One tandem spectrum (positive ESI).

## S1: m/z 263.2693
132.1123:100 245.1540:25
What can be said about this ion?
Tentative composition C14H35N2O2+. This scan alone may not settle the call. Much of the strong signal is not assigned to this ion. It comes off at 11.7 min.

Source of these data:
Instrument: LTQ Velos ETD
Study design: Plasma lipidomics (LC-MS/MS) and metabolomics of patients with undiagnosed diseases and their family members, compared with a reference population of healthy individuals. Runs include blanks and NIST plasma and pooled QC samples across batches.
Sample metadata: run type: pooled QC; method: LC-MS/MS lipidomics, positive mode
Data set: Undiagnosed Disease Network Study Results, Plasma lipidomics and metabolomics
